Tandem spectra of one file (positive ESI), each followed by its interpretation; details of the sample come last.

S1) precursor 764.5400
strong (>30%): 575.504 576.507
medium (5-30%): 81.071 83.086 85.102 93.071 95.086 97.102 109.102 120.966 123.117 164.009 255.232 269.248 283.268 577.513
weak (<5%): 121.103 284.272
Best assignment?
Best ion formula, uncertain: C40H79NO10P+. A better scan would help confirm this. Elutes at 7.6 min.
Peaks: 81.071: C6H9+ | 83.086: C6H11+ | 85.102: C6H13+ | 93.071: C7H9+ | 95.086: C7H11+ | 97.102: C7H13+ | 109.102: C8H13+ | 123.117: C9H15+ | 255.232: C16H31O2+ | 269.248: C17H33O2+ | 575.504: C37H67O4+ loss of C3H12NO6P

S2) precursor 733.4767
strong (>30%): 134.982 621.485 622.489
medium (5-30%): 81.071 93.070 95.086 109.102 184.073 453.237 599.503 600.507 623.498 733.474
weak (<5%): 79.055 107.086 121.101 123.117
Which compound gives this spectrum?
Tentatively CCCCCC=CCC=CCCCCCCCC(=O)OCC(COP(=O)(O)OC)OC(=O)CCCCCCCC=CCC=CCCCCC or a related isomer (C40H71O8P, [M+Na]+). A better scan would help confirm this. Elutes at 7.6 min.
Peaks: 79.055: C6H7+ | 81.071: C6H9+ | 93.070: C7H9+ | 95.086: C7H11+ | 107.086: C8H11+ | 109.102: C8H13+ | 121.101: C9H13+ | 123.117: C9H15+ | 134.982: CH5NaO4P+ | 184.073: C9H12O4+• | 453.237: C22H39NaO6P+ | 733.474: C40H71NaO8P+ (precursor)
Chance of each structure for C40H71O8P [M+Na]+: CCCCCC=CCC=CCCCCCCCC(=O)OCC(COP(=O)(O)OC)OC(=O)CCCCCCCC=CCC=CCCCCC 0.58 | CCC=CCC=CCC=CCCCCCCCCCC(=O)OC(COC(=O)CCCCCCCC=CCCCCCC)COP(=O)(O)OC 0.03 | other 0.39

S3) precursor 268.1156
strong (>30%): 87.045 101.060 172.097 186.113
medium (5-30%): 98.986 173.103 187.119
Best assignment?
Likely formula C11H19NO5 ([M+Na]+, ion C11H19NNaO5+). Another ion of the same compound would help confirm this. Elutes at 7.5 min.
Peaks: 87.045: C4H7O2+ loss of C7H12NNaO3 | 101.060: C5H9O2+ loss of C6H10NNaO3 | 172.097: C8H14NO3+ loss of C3H5NaO2 | 186.113: C9H16NO3+ loss of C2H3NaO2

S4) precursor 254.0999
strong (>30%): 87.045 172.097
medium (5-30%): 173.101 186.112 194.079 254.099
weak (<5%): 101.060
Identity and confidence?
[M+Na]+ of C10H17NO5; best candidate, uncertain: 2-[acetyl(2-acetyloxyethyl)amino]ethyl acetate, CC(=O)OCCN(CCOC(C)=O)C(C)=O. Elutes at 7.5 min.
Peaks: 87.045: C4H7O2+ loss of C6H10NNaO3 | 101.060: C5H9O2+ loss of C5H8NNaO3 | 172.097: C8H14NO3+ loss of C2H3NaO2 | 186.112: C9H16NO3+ loss of CHNaO2 | 194.079: C8H13NNaO3+ loss of C2H4O2 | 254.099: C10H17NNaO5+ (precursor)
Chance of each structure for C10H17NO5 [M+Na]+: 2-[acetyl(2-acetyloxyethyl)amino]ethyl acetate, CC(=O)OCCN(CCOC(C)=O)C(C)=O 0.65 | other 0.35

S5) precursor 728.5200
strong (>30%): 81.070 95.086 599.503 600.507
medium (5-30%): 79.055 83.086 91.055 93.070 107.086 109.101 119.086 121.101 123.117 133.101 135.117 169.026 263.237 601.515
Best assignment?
[M+NH4]+ of C40H71O8P; probably CCCCCC=CCC=CCCCCCCCC(=O)OCC(COP(=O)(O)OC)OC(=O)CCCCCCCC=CCC=CCCCCC or a near isomer. Elutes at 7.6 min.
Peaks: 79.055: C6H7+ | 81.070: C6H9+ | 83.086: C6H11+ | 91.055: C7H7+ | 93.070: C7H9+ | 95.086: C7H11+ | 107.086: C8H11+ | 109.101: C8H13+ | 119.086: C9H11+ | 121.101: C9H13+ | 123.117: C9H15+ | 133.101: C10H13+ | 135.117: C10H15+ | 169.026: C4H10O5P+ | 263.237: C18H31O+ | 599.503: C39H67O4+ loss of CH8NO4P
Chance of each structure for C40H71O8P [M+NH4]+: CCCCCC=CCC=CCCCCCCCC(=O)OCC(COP(=O)(O)OC)OC(=O)CCCCCCCC=CCC=CCCCCC 0.72 | CCC=CCC=CCC=CCCCCCCCCCC(=O)OC(COC(=O)CCCCCCCC=CCCCCCC)COP(=O)(O)OC 0.03 | other 0.25

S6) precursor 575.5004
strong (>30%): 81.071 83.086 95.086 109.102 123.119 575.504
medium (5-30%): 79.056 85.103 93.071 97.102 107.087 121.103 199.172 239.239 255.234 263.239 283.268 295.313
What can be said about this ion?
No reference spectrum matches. Tentative formulas, best first: C32H67N2O6+ 0.10. Small ions: 109.102 C8H13+, 97.102 C7H13+, 95.086 C7H11+, 83.086 C6H11+, 81.071 C6H9+. Elutes at 7.6 min.

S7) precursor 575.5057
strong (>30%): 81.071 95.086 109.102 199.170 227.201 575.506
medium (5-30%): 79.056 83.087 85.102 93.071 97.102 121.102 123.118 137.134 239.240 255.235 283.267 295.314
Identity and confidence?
Best ion formula, uncertain: C37H67O4+. This spectrum alone may not be enough to confirm it. Elutes at 7.5 min.
Peaks: 81.071: C6H9+ | 85.102: C6H13+ | 95.086: C7H11+ | 97.102: C7H13+ | 109.102: C8H13+ | 121.102: C9H13+ | 199.170: C12H23O2+ | 227.201: C14H27O2+ | 575.506: C37H67O4+ (precursor)

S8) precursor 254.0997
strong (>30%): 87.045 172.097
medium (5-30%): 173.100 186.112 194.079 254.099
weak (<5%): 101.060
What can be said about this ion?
[M+Na]+ of C10H17NO5; best candidate, uncertain: 2-[acetyl(2-acetyloxyethyl)amino]ethyl acetate, CC(=O)OCCN(CCOC(C)=O)C(C)=O. Elutes at 7.6 min.
Peaks: 87.045: C4H7O2+ loss of C6H10NNaO3 | 101.060: C5H9O2+ loss of C5H8NNaO3 | 172.097: C8H14NO3+ loss of C2H3NaO2 | 186.112: C9H16NO3+ loss of CHNaO2 | 194.079: C8H13NNaO3+ loss of C2H4O2 | 254.099: C10H17NNaO5+ (precursor)
Chance of each structure for C10H17NO5 [M+Na]+: 2-[acetyl(2-acetyloxyethyl)amino]ethyl acetate, CC(=O)OCCN(CCOC(C)=O)C(C)=O 0.65 | other 0.35

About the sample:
Organism: Zea mays
Acquired on: Q-Exactive
This injection: method: Q-Exactive LC-MS/MS; health: infected
Data set: 3D-Maize I
Tags: Maize, Metabolomics, LC-MS/MS
Repository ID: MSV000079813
